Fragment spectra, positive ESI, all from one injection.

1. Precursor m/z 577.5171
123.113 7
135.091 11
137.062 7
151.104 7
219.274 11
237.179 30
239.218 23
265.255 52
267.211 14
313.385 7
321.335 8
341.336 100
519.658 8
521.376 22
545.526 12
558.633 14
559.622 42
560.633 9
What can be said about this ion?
Ion formula C37H69O4+; adduct and structure open. A better scan would help confirm this. Much of the strong signal is not assigned to this ion. Retention time: 50.5 min.

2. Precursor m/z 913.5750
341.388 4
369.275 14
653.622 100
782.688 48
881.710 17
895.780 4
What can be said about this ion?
Ion C49H86O13P+, likely [M+H]+ of C49H85O13P; structure open. Likely class: Glycerophospholipids. A better scan would help confirm this. Retention time: 50.8 min.

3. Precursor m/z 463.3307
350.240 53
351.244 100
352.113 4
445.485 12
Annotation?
Tentatively 1,4-bis(octylamino)anthracene-9,10-dione, CCCCCCCCNc1ccc(NCCCCCCCC)c2c1C(=O)c1ccccc1C2=O or a related isomer (C30H42N2O2, [M+H]+). Likely class: Anthracenes. A better scan would help confirm this. Retention time: 50.9 min.
Ranked candidates for C30H42N2O2 [M+H]+: 1,4-bis(octylamino)anthracene-9,10-dione, CCCCCCCCNc1ccc(NCCCCCCCC)c2c1C(=O)c1ccccc1C2=O, p=0.23; 1,4-bis(2-ethylhexylamino)anthracene-9,10-dione, CCCCC(CC)CNc1ccc(NCC(CC)CCCC)c2c1C(=O)c1ccccc1C2=O, p=0.23; not listed, p=0.54

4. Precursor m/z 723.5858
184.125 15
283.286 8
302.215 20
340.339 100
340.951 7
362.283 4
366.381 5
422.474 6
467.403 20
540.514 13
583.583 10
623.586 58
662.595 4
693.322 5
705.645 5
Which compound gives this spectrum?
Ion formula probably C42H79N2O7+. A better scan would help confirm this. Much of the strong signal is not assigned to this ion. Retention time: 51.2 min.

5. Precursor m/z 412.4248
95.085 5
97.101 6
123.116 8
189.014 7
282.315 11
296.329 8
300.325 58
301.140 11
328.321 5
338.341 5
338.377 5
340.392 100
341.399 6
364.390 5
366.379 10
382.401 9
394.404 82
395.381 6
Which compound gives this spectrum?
Small ions: 123.116 C9H15+, 97.101 C7H13+. Retention time: 51.3 min.

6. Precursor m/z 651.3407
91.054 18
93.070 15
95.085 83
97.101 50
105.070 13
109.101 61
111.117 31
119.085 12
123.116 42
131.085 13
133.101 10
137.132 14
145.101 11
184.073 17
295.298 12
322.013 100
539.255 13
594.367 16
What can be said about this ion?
Small ions: 109.101 C8H13+, 97.101 C7H13+, 95.085 C7H11+. Retention time: 51.4 min.

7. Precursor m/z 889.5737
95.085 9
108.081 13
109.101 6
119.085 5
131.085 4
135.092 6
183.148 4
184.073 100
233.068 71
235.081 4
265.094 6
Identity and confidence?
Small ions: 135.092 C8H11N2+, 108.081 C7H10N+, 95.085 C7H11+. Retention time: 51.4 min.

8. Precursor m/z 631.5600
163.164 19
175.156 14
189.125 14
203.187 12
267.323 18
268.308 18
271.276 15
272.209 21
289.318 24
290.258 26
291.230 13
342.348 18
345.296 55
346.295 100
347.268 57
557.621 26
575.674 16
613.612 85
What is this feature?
Not annotated. Retention time: 51.6 min.

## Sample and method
Sample origin: Homo sapiens
Instrument: LTQ Orbitrap Velos
Preparation in this study: MPLEx chloroform/methanol extraction of cells, lipid (organic) phase dried; LC-MS/MS lipidomics in positive mode on a C18 HSS T3 column, LTQ Orbitrap Velos.
Time: 48 h
Treatment: mock infection (control)
Method: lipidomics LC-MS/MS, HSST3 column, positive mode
Material: primary lung fibroblasts
Title: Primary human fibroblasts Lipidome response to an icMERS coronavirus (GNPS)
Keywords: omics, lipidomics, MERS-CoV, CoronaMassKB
